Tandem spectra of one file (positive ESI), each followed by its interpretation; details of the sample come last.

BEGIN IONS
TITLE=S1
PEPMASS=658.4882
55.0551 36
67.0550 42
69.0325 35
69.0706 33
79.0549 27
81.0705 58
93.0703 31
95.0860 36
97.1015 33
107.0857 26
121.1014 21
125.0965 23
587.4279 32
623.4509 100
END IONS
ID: Likely formula C36H64O9 ([M+NH4]+, ion C36H68NO9+). CE 27.5.
Peak formulas, by exact mass: 55.0551 = C4H7+; 67.0550 = C5H7+; 69.0706 = C5H9+; 79.0549 = C6H7+; 81.0705 = C6H9+; 93.0703 = C7H9+; 95.0860 = C7H11+; 97.1015 = C7H13+; 107.0857 = C8H11+; 121.1014 = C9H13+; 125.0965 = C8H13O+; 623.4509 = C36H63O8+ (loss of H2O + NH3)

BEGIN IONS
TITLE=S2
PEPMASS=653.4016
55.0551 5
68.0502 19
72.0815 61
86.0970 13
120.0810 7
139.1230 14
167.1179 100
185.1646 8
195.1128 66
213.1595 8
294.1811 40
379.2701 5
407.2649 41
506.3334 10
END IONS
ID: Low-mass fragments fit 167.1179 C9H15N2O+, 139.1230 C8H15N2+, 120.0810 C8H10N+, 86.0970 C5H12N+. No formula scored well. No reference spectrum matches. CE 27.5.

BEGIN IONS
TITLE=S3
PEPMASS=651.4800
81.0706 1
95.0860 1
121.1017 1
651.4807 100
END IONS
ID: Best ion formula, uncertain: C36H68NaO8+. CE 27.5.
Peak formulas, by exact mass: 81.0706 = C6H9+; 95.0860 = C7H11+; 121.1017 = C9H13+; 651.4807 = C36H68NaO8+ precursor

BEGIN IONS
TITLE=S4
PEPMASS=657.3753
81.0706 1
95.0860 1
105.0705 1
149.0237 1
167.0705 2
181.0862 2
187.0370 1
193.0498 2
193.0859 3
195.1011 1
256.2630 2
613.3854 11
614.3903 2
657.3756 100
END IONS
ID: Best ion formula, uncertain: C39H54NaO7+. CE 27.5.
Peak formulas, by exact mass: 81.0706 = C6H9+; 95.0860 = C7H11+; 105.0705 = C8H9+; 149.0237 = C8H5O3+; 167.0705 = C9H11O3+; 181.0862 = C10H13O3+; 187.0370 = C9H8NaO3+; 193.0498 = C10H9O4+; 193.0859 = C11H13O3+; 195.1011 = C11H15O3+; 613.3854 = C38H54NaO5+ (loss of CO2); 657.3756 = C39H54NaO7+ precursor

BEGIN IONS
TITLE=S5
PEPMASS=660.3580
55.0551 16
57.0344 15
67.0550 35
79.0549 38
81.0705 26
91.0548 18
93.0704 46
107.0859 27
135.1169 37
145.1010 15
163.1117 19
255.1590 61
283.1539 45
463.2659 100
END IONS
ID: Likely formula C32H50O13 ([M+NH4]+, ion C32H54NO13+). CE 27.5.
Peak formulas, by exact mass: 55.0551 = C4H7+; 57.0344 = C3H5O+; 67.0550 = C5H7+; 79.0549 = C6H7+; 81.0705 = C6H9+; 91.0548 = C7H7+; 93.0704 = C7H9+; 107.0859 = C8H11+; 135.1169 = C10H15+; 145.1010 = C11H13+; 163.1117 = C11H15O+; 255.1590 = C14H23O4+; 283.1539 = C15H23O5+

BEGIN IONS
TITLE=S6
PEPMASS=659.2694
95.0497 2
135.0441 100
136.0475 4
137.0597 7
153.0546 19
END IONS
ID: [M+H]+ of C34H42O13; a weak lead is COc1ccc(C(=O)OCC2OC(Oc3ccc(CC(CO)C(CO)Cc4ccc(O)c(OC)c4)cc3OC)C(O)C(O)C2O)cc1 or something close to it. Likely class: Lignan glycosides. CE 27.5.
Peak formulas, by exact mass: 135.0441 = C8H7O2+; 137.0597 = C8H9O2+; 153.0546 = C8H9O3+
Ranked candidates for C34H42O13 [M+H]+: COc1ccc(C(=O)OCC2OC(Oc3ccc(CC(CO)C(CO)Cc4ccc(O)c(OC)c4)cc3OC)C(O)C(O)C2O)cc1 39%; COc1ccc(C(=O)OCC2OC(OCC(Cc3ccc(O)c(OC)c3)C(CO)Cc3ccc(O)c(OC)c3)C(O)C(O)C2O)cc1 (in silico) 3%; something else 58%

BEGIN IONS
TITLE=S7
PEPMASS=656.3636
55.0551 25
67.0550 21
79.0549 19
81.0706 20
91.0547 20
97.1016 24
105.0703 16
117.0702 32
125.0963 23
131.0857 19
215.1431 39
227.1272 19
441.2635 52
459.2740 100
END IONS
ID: Likely formula C33H50O12 ([M+NH4]+, ion C33H54NO12+). CE 27.5.
Peak formulas, by exact mass: 55.0551 = C4H7+; 67.0550 = C5H7+; 79.0549 = C6H7+; 81.0706 = C6H9+; 91.0547 = C7H7+; 97.1016 = C7H13+; 105.0703 = C8H9+; 117.0702 = C9H9+; 125.0963 = C8H13O+; 131.0857 = C10H11+; 215.1431 = C15H19O+; 227.1272 = C12H19O4+; 459.2740 = C27H39O6+

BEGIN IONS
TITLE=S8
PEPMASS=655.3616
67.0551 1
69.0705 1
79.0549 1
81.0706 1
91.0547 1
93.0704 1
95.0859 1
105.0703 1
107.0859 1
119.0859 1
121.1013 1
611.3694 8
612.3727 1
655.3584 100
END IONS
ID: Best ion formula, uncertain: C39H52NaO7+. Likely class: Prenol lipids. CE 27.5.
Peak formulas, by exact mass: 67.0551 = C5H7+; 69.0705 = C5H9+; 79.0549 = C6H7+; 81.0706 = C6H9+; 91.0547 = C7H7+; 93.0704 = C7H9+; 95.0859 = C7H11+; 105.0703 = C8H9+; 107.0859 = C8H11+; 119.0859 = C9H11+; 121.1013 = C9H13+; 611.3694 = C38H52NaO5+ (loss of CO2); 655.3584 = C39H52NaO7+ precursor

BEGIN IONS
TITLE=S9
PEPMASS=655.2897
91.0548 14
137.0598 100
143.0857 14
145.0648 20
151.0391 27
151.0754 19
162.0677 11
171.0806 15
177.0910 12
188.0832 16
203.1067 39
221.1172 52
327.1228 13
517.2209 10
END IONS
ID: Candidate ion formulas, none certain: C39H43O9+ (100% of fragment height). If right, neutral C39H42O9, [M+H]+. Assuming C39H43O9+: main product ions: 517.2209 C31H33O7+, 327.1228 C19H19O5+, 221.1172 C13H17O3+, 203.1067 C13H15O2+, 177.0910 C11H13O2+, 171.0806 C12H11O+, 151.0754 C9H11O2+, 151.0391 C8H7O3+, 145.0648 C10H9O+, 143.0857 C11H11+, 137.0598 C8H9O2+, 91.0548 C7H7+. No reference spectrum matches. CE 27.5.

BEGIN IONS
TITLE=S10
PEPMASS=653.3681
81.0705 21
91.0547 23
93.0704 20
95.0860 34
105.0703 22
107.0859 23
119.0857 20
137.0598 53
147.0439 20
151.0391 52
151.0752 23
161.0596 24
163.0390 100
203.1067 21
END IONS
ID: Likely formula C38H52O9 ([M+H]+, ion C38H53O9+). CE 27.5.
Peak formulas, by exact mass: 81.0705 = C6H9+; 91.0547 = C7H7+; 93.0704 = C7H9+; 95.0860 = C7H11+; 105.0703 = C8H9+; 107.0859 = C8H11+; 119.0857 = C9H11+; 137.0598 = C8H9O2+; 147.0439 = C9H7O2+; 151.0391 = C8H7O3+; 151.0752 = C9H11O2+; 161.0596 = C10H9O2+; 163.0390 = C9H7O3+; 203.1067 = C13H15O2+

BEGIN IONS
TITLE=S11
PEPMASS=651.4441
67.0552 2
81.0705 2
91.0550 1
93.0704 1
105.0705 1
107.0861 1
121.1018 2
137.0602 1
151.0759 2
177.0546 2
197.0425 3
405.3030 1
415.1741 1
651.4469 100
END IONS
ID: Low-mass fragments fit 151.0759 C9H11O2+, 137.0602 C8H9O2+, 121.1018 C9H13+, 107.0861 C8H11+, 105.0705 C8H9+, 93.0704 C7H9+, 81.0705 C6H9+. No formula scored well. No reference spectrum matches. CE 27.5.

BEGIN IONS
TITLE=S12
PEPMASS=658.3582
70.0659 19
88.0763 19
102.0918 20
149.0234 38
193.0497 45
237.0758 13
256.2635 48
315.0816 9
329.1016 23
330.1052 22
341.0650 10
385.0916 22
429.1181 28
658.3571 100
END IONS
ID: Candidate ion formulas, none certain: C36H52NO10+ (89% of fragment height). Assuming C36H52NO10+: assigned ions: 429.1181 C22H21O9+, 385.0916 C20H17O8+, 341.0650 C18H13O7+, 329.1016 C18H17O6+, 256.2635 C16H34NO+, 237.0758 C12H13O5+, 193.0497 C10H9O4+, 149.0234 C8H5O3+. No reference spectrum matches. CE 27.5.

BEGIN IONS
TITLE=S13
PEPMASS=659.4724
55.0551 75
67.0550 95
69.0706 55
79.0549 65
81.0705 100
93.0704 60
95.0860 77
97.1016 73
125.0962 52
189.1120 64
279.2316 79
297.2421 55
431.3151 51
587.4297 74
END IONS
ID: Low-mass fragments fit 125.0962 C8H13O+, 97.1016 C7H13+, 95.0860 C7H11+, 93.0704 C7H9+, 81.0705 C6H9+, 79.0549 C6H7+. No formula scored well. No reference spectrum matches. CE 27.5.

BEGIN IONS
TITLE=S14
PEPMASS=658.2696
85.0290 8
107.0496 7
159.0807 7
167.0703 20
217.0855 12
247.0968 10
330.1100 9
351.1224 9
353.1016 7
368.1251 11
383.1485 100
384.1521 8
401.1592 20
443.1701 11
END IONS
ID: Low-mass fragments fit 107.0496 C7H7O+, 85.0290 C4H5O2+. No formula scored well. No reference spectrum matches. CE 27.5.

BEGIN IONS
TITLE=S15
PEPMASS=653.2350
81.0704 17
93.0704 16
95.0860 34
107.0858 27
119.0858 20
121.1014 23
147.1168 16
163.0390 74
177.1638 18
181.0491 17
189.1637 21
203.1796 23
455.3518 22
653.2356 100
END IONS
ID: Low-mass fragments fit 147.1168 C11H15+, 121.1014 C9H13+, 119.0858 C9H11+, 107.0858 C8H11+, 95.0860 C7H11+, 93.0704 C7H9+, 81.0704 C6H9+. No formula scored well. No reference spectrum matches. CE 27.5.

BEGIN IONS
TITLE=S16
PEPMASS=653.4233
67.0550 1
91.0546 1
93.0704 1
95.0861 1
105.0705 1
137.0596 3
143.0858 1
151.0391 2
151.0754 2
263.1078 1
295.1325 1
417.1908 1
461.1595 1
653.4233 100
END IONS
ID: Low-mass fragments fit 143.0858 C11H11+, 105.0705 C8H9+, 95.0861 C7H11+, 93.0704 C7H9+, 91.0546 C7H7+. Candidate ion formulas, none certain: C34H62NaO10+ (86% of fragment height). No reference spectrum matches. CE 27.5.

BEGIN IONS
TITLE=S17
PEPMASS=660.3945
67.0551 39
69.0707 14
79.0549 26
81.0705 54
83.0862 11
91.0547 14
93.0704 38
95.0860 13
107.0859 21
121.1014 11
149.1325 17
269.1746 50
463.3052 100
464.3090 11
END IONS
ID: Likely formula C33H54O12 ([M+NH4]+, ion C33H58NO12+). CE 27.5.
Peak formulas, by exact mass: 67.0551 = C5H7+; 69.0707 = C5H9+; 79.0549 = C6H7+; 81.0705 = C6H9+; 83.0862 = C6H11+; 91.0547 = C7H7+; 93.0704 = C7H9+; 95.0860 = C7H11+; 107.0859 = C8H11+; 121.1014 = C9H13+; 149.1325 = C11H17+; 269.1746 = C15H25O4+; 463.3052 = C27H43O6+

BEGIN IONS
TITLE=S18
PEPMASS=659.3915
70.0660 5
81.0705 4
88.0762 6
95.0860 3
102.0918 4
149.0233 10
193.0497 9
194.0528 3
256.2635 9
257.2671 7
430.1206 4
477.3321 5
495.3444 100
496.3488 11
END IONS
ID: Best ion formula, uncertain: C39H56NaO7+. CE 27.5.
Peak formulas, by exact mass: 149.0233 = C8H5O3+; 193.0497 = C10H9O4+; 495.3444 = C30H48NaO4+

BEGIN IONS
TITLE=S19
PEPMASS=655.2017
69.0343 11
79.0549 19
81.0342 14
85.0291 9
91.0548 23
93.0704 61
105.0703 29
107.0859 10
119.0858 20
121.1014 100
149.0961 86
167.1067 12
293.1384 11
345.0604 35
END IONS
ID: Best ion formula, uncertain: C33H35O14+. CE 27.5.
Peak formulas, by exact mass: 69.0343 = C4H5O+; 79.0549 = C6H7+; 81.0342 = C5H5O+; 85.0291 = C4H5O2+; 91.0548 = C7H7+; 93.0704 = C7H9+; 105.0703 = C8H9+; 107.0859 = C8H11+; 119.0858 = C9H11+; 121.1014 = C9H13+; 149.0961 = C10H13O+; 167.1067 = C10H15O2+; 293.1384 = C16H21O5+; 345.0604 = C17H13O8+

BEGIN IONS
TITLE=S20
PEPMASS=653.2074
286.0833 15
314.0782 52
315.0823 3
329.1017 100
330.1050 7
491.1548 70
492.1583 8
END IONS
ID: Likely formula C30H36O16 ([M+H]+, ion C30H37O16+). CE 27.5.
Peak formulas, by exact mass: 286.0833 = C16H14O5+•; 314.0782 = C17H14O6+•; 329.1017 = C18H17O6+; 491.1548 = C24H27O11+
Ranked candidates for C30H36O16 [M+H]+: COc1ccc(-c2coc3cc(OC4OC(CO)C(O)C(OC5OC(CO)C(O)C(O)C5O)C4O)c(OC)c(OC)c3c2=O)cc1 14%; COc1ccc(-c2cc(=O)c3c(OC)c(OC)c(OC4OC(CO)C(O)C(OC5OC(CO)C(O)C(O)C5O)C4O)cc3o2)cc1 7%; something else 79%

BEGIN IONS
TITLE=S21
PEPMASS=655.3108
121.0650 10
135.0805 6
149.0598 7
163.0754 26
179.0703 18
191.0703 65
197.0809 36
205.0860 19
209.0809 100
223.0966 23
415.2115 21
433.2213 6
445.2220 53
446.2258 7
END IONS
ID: Candidate ion formulas, none certain: C36H47O11+ (97% of fragment height). If right, neutral C36H46O11, [M+H]+. Assuming C36H47O11+: fragments: 445.2220 C25H33O7+, 433.2213 C24H33O7+, 415.2115 C24H31O6+, 223.0966 C12H15O4+, 209.0809 C11H13O4+, 205.0860 C12H13O3+, 197.0809 C10H13O4+, 191.0703 C11H11O3+, 179.0703 C10H11O3+, 163.0754 C10H11O2+, 149.0598 C9H9O2+, 135.0805 C9H11O+, 121.0650 C8H9O+. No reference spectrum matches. CE 27.5.

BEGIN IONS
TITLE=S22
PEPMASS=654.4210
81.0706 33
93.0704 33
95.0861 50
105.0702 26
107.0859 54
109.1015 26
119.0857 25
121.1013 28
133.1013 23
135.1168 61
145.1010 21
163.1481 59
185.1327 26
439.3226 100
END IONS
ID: Likely formula C35H56O10 ([M+NH4]+, ion C35H60NO10+). CE 27.5.
Peak formulas, by exact mass: 81.0706 = C6H9+; 93.0704 = C7H9+; 95.0861 = C7H11+; 105.0702 = C8H9+; 107.0859 = C8H11+; 109.1015 = C8H13+; 119.0857 = C9H11+; 121.1013 = C9H13+; 133.1013 = C10H13+; 135.1168 = C10H15+; 145.1010 = C11H13+; 163.1481 = C12H19+; 185.1327 = C14H17+

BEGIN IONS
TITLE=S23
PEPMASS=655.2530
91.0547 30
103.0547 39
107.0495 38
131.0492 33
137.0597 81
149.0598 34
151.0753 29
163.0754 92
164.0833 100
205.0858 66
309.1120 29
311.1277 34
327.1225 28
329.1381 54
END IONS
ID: Low-mass fragments fit 107.0495 C7H7O+, 103.0547 C8H7+, 91.0547 C7H7+. Candidate ion formulas, none certain: C38H39O10+ (100% of fragment height). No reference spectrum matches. CE 27.5.

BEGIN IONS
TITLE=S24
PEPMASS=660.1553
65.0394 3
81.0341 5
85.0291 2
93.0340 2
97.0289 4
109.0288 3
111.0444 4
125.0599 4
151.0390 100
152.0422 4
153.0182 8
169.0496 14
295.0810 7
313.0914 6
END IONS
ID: Best ion formula, uncertain: C30H30NO16+. CE 27.5.
Peak formulas, by exact mass: 81.0341 = C5H5O+; 97.0289 = C5H5O2+; 111.0444 = C6H7O2+; 125.0599 = C7H9O2+; 151.0390 = C8H7O3+; 153.0182 = C7H5O4+; 169.0496 = C8H9O4+; 295.0810 = C14H15O7+; 313.0914 = C14H17O8+

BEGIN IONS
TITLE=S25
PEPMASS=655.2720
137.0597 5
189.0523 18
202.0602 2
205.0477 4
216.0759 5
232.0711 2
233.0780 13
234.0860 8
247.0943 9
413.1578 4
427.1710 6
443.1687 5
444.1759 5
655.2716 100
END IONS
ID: Best ion formula, uncertain: C33H44NaO12+. CE 27.5.
Peak formulas, by exact mass: 137.0597 = C8H9O2+; 189.0523 = C9H10NaO3+; 202.0602 = C10H11NaO3+•; 205.0477 = C9H10NaO4+; 216.0759 = C11H13NaO3+•; 232.0711 = C11H13NaO4+•; 233.0780 = C11H14NaO4+; 234.0860 = C11H15NaO4+•; 247.0943 = C12H16NaO4+; 413.1578 = C21H26NaO7+; 443.1687 = C22H28NaO8+; 444.1759 = C22H29NaO8+•; 655.2716 = C33H44NaO12+ precursor

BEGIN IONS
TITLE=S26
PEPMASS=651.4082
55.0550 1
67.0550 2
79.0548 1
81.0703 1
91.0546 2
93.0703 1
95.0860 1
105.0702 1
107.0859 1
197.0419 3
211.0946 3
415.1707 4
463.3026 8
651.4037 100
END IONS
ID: Low-mass fragments fit 107.0859 C8H11+, 105.0702 C8H9+, 95.0860 C7H11+, 93.0703 C7H9+, 91.0546 C7H7+, 81.0703 C6H9+, 79.0548 C6H7+. No formula scored well. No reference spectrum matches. CE 27.5.

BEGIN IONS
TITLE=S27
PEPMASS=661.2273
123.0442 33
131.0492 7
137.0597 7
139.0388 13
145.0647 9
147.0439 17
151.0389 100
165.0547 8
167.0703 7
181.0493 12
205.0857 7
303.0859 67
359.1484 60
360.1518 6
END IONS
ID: Best ion formula, uncertain: C36H37O12+. CE 27.5.
Peak formulas, by exact mass: 123.0442 = C7H7O2+; 131.0492 = C9H7O+; 137.0597 = C8H9O2+; 139.0388 = C7H7O3+; 145.0647 = C10H9O+; 147.0439 = C9H7O2+; 151.0389 = C8H7O3+; 165.0547 = C9H9O3+; 167.0703 = C9H11O3+; 181.0493 = C9H9O4+; 205.0857 = C12H13O3+; 303.0859 = C16H15O6+; 359.1484 = C20H23O6+

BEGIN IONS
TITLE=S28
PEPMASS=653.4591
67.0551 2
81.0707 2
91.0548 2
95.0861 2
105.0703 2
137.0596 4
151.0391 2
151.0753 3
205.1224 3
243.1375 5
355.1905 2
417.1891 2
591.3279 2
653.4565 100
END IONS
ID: Low-mass fragments fit 105.0703 C8H9+, 95.0861 C7H11+, 91.0548 C7H7+. Candidate ion formulas, none certain: C35H66NaO9+ (71% of fragment height). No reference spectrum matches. CE 27.5.

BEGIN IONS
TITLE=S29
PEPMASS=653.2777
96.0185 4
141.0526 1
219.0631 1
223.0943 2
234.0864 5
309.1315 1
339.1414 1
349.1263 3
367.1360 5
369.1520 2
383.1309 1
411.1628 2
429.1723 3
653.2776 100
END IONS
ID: Candidate ion formulas, none certain: C30H46NaO14+ (96% of fragment height). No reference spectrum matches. CE 27.5.

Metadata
Species named by the depositors: Callistemon rigidus
Acquired on: Q Exactive
Data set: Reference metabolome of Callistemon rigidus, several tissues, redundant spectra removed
